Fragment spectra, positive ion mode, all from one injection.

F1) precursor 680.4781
LARGE [over 25%]: 663.4529 / 607.3927 [C38H56O4P+ (loss of C4H11N)] / 551.3292 [C34H48O4P+ (loss of C8H19N)] / 495.2664 [C30H40O4P+ (loss of C12H27N)] / 439.2035 [C26H32O4P+] / 383.1409 [C22H24O4P+] / 327.0781 [C18H16O4P+] / 57.0708 [C4H9+]
SMALL [up to 25%]: 439.1453 / 383.1854 / 251.0472 [C12H12O4P+] / 233.0363 [C12H10O3P+] / 147.1171 [C11H15+] / 84.9340 / 74.9652 / 55.0299
Call: [M+NH4]+ of C42H63O4P, probably Tris(2,4-di-tert-butylphenyl)phosphate, CC(C)(C)c1ccc(OP(=O)(Oc2ccc(C(C)(C)C)cc2C(C)(C)C)Oc2ccc(C(C)(C)C)cc2C(C)(C)C)c(C(C)(C)C)c1. Elutes at 5.1 min.
Ranked candidates for C42H63O4P [M+NH4]+: 0.71 Tris(2,4-di-tert-butylphenyl)phosphate, CC(C)(C)c1ccc(OP(=O)(Oc2ccc(C(C)(C)C)cc2C(C)(C)C)Oc2ccc(C(C)(C)C)cc2C(C)(C)C)c(C(C)(C)C)c1 | 0.29 not listed

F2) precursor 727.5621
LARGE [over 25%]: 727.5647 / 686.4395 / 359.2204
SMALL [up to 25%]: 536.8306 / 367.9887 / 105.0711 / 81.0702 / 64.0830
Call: Low-mass fragments fit 105.0711 C8H9+, 81.0702 C6H9+. Elutes at 5.2 min.

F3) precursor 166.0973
LARGE [over 25%]: 166.0976 [precursor] / 124.0873 [C6H10N3+ (loss of C2H2O)]
SMALL [up to 25%]: 149.1075 / 149.0824 / 149.0708 / 148.0869 / 142.9672 / 125.0826 / 125.0714 [C6H9N2O+ (loss of C2H3N)] / 123.0920 / 120.0813 / 111.0924 / 107.0609 [C6H7N2+ (loss of C2H5NO)] / 97.0768 / 84.0815 / 84.0450 [C4H6NO+ (loss of C4H6N2)] / 83.9303 / 83.0610 [C4H7N2+ (loss of C4H5NO)] / 70.0660 / 56.0503
Call: C8H12N3O+; most likely C8H11N3O as [M+H]+. No structure assigned. Elutes at 5.3 min.
Ranked candidates for C8H11N3O [M+H]+: 0.09 N-(2,5-dimethylpyrimidin-4-yl)acetamide, CC(=O)Nc1nc(C)ncc1C (in silico) | 0.04 CC(=O)Nc1cnc(C)nc1C (in silico) | 0.04 CC(=O)Nc1nc(C)cnc1C (in silico) | 0.83 not listed

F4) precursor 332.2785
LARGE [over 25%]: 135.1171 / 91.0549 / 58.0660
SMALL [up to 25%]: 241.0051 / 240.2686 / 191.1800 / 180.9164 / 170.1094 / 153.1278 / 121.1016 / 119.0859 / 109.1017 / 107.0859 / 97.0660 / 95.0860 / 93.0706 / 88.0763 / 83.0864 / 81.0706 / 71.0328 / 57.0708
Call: Formula candidates: C18H38NO4+ (83% of fragment height). Under C18H38NO4+: fragments: 240.2686 C16H34N+, 153.1278 C10H17O+, 135.1171 C10H15+, 121.1016 C9H13+, 119.0859 C9H11+, 109.1017 C8H13+, 107.0859 C8H11+, 97.0660 C6H9O+, 95.0860 C7H11+, 93.0706 C7H9+, 91.0549 C7H7+, 83.0864 C6H11+, 81.0706 C6H9+, 57.0708 C4H9+. Elutes at 5.4 min.

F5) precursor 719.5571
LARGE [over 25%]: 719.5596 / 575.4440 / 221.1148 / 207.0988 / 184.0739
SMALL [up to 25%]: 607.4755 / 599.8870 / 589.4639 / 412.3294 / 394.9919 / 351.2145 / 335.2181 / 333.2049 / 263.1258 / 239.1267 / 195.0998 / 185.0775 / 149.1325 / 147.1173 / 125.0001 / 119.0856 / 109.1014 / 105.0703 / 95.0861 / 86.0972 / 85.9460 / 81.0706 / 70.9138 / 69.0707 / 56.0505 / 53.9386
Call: Low-mass fragments fit 149.1325 C11H17+, 147.1173 C11H15+, 119.0856 C9H11+, 109.1014 C8H13+, 105.0703 C8H9+, 95.0861 C7H11+, 86.0972 C5H12N+, 81.0706 C6H9+, 69.0707 C5H9+, 56.0505 C3H6N+. Elutes at 5.2 min.

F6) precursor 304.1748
LARGE [over 25%]: 113.0601 [C6H9O2+ (loss of C8H17NO4)] / 91.0547 [C7H7+]
SMALL [up to 25%]: 233.0596 / 212.2379 / 207.0587 / 88.0765 / 69.0342 [C4H5O+] / 63.8897 / 58.0659
Call: [M+NH4]+ of C14H22O6, probably C=C(C)C(=O)OCCOCCOCCOC(=O)C(=C)C. Class: Carboxylic acids and derivatives. Elutes at 5.3 min.
Ranked candidates for C14H22O6 [M+NH4]+: 0.75 C=C(C)C(=O)OCCOCCOCCOC(=O)C(=C)C | 0.25 not listed

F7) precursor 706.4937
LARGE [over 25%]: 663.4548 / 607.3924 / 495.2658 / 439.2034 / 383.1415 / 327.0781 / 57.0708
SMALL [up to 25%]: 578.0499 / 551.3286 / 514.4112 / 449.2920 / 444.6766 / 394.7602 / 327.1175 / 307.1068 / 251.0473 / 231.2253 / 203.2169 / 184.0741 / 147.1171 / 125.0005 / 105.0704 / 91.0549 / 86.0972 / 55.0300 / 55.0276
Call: Low-mass fragments fit 147.1171 C11H15+, 57.0708 C4H9+. Elutes at 5.1 min.

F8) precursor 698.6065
LARGE [over 25%]: 369.3518 [C27H45+] / 147.1172 [C11H15+] / 95.0862 [C7H11+] / 81.0706 [C6H9+]
SMALL [up to 25%]: 345.1720 / 243.2115 [C18H27+] / 233.2272 [C17H29+] / 175.1486 [C13H19+] / 171.8380 / 161.1328 [C12H17+] / 149.1326 [C11H17+] / 135.1172 [C10H15+] / 133.1013 [C10H13+] / 123.1171 [C9H15+] / 121.1015 [C9H13+] / 119.0860 [C9H11+] / 111.1169 [C8H15+] / 109.1016 [C8H13+] / 107.0860 [C8H11+] / 105.0702 [C8H9+] / 97.1013 [C7H13+] / 93.0702 [C7H9+] / 91.0548 [C7H7+] / 83.0863 [C6H11+] / 79.0548 [C6H7+] / 71.0862 [C5H11+] / 69.0706 [C5H9+] / 67.0550 [C5H7+] / 57.0708 [C4H9+] / 55.0550 [C4H7+]
Call: C45H80NO4+; most likely C45H76O4 as [M+NH4]+. No structure assigned. Class: Steroids and steroid derivatives. Elutes at 5.3 min.

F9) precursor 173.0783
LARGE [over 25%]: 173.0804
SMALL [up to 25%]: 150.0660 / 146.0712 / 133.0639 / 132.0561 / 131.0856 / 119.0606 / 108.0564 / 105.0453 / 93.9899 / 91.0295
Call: Low-mass fragments fit 119.0606 C7H7N2+, 91.0295 C5H3N2+. Elutes at 5.4 min.

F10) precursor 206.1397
LARGE [over 25%]: 206.1405 [precursor] / 191.1436 / 189.1138 [C10H13N4+ (loss of NH3)] / 165.1132 / 164.0931 [C7H10N5+ (loss of C3H6)] / 148.0872 [C8H10N3+ (loss of C2H6N2)] / 124.0872 [C6H10N3+ (loss of C4H6N2)] / 122.0717 [C6H8N3+ (loss of C4H8N2)] / 116.0533 / 112.0876 [C5H10N3+ (loss of C5H6N2)] / 56.0503 [C3H6N+ (loss of C7H10N4)]
SMALL [up to 25%]: 164.1186 [C9H14N3+ (loss of CH2N2)] / 163.0981 [C8H11N4+ (loss of C2H5N)] / 151.0980 [C7H11N4+ (loss of C3H5N)] / 150.1023 [C8H12N3+ (loss of C2H4N2)] / 149.0826 [C7H9N4+ (loss of C3H7N)] / 147.0918 [C9H11N2+ (loss of CH5N3)] / 138.1030 [C7H12N3+ (loss of C3H4N2)] / 136.0870 [C7H10N3+ (loss of C3H6N2)] / 123.0921 [C7H11N2+ (loss of C3H5N3)] / 121.0765 [C7H9N2+ (loss of C3H7N3)] / 111.0922 [C6H11N2+ (loss of C4H5N3)] / 110.0719 [C5H8N3+ (loss of C5H8N2)] / 109.0765 [C6H9N2+ (loss of C4H7N3)] / 98.0720 [C4H8N3+ (loss of C6H8N2)] / 97.0765 [C5H9N2+ (loss of C5H7N3)] / 95.0609 [C5H7N2+ (loss of C5H9N3)] / 88.0222 / 85.0767 [C4H9N2+ (loss of C6H7N3)] / 83.0609 [C4H7N2+ (loss of C6H9N3)] / 81.0455 [C4H5N2+ (loss of C6H11N3)] / 70.0658 [C4H8N+ (loss of C6H8N4)] / 68.0504 [C4H6N+ (loss of C6H10N4)] / 59.9910 / 59.0611 [C2H7N2+ (loss of C8H9N3)] / 58.0660 [C3H8N+ (loss of C7H8N4)]
Call: Tentative composition C10H16N5+. Elutes at 5.3 min.

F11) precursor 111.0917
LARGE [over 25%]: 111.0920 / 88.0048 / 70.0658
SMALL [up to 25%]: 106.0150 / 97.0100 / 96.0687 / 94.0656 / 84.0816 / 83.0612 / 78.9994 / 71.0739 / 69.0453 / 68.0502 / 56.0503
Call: Ion formula C6H11N2+; adduct and structure open. Elutes at 5.4 min.

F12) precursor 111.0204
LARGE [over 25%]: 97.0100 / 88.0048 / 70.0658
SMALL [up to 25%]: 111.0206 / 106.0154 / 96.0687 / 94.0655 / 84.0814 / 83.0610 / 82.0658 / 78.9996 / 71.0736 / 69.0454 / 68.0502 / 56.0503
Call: Not annotated. Elutes at 5.2 min.

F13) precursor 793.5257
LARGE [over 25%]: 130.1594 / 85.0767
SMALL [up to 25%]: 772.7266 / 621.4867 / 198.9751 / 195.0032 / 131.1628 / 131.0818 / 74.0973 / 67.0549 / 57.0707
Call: Low-mass fragments fit 131.0818 C5H11N2O2+, 130.1594 C8H20N+, 85.0767 C4H9N2+. Elutes at 5.1 min.

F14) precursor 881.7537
LARGE [over 25%]: 881.7576 [precursor]
SMALL [up to 25%]: 713.5599 / 625.5107 / 599.5033 / 330.9337 / 300.9808 / 244.1544 / 124.9377 / 109.1012 [C8H13+] / 97.9740 / 97.1017 [C7H13+] / 95.0860 [C7H11+] / 93.0707 [C7H9+] / 93.0164 / 83.0863 [C6H11+] / 81.0705 [C6H9+] / 79.0549 [C6H7+] / 71.0861 [C5H11+] / 69.0706 [C5H9+] / 67.0550 [C5H7+]
Call: C55H102NaO6+; most likely C55H102O6 as [M+Na]+. No structure assigned. Elutes at 5.4 min.

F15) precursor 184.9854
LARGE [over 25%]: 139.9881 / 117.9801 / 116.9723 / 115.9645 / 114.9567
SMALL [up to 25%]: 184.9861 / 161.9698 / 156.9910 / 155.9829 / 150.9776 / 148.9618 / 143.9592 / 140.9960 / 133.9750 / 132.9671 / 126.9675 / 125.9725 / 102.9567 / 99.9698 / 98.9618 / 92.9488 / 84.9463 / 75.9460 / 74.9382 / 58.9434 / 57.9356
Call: Reads as inorganic or metal-containing ion. Elutes at 5.2 min.

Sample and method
Source: Mus musculus
MS platform: Q Exactive Plus
Preparation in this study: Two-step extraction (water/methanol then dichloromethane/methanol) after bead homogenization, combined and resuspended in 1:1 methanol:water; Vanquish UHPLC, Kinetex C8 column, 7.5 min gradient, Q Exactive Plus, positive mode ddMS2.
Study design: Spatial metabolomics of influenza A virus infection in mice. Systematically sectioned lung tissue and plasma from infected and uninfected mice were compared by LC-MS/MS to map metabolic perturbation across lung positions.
This injection: treatment: influenza A virus infection; method: C8 reverse phase, positive polarity, ddMS2, Q Exactive Plus; material: plasma; extract: methanol-water then dichloromethane-methanol; latitude and longitude as deposited: 35.19 N, 97.44 W; health: influenza
Study: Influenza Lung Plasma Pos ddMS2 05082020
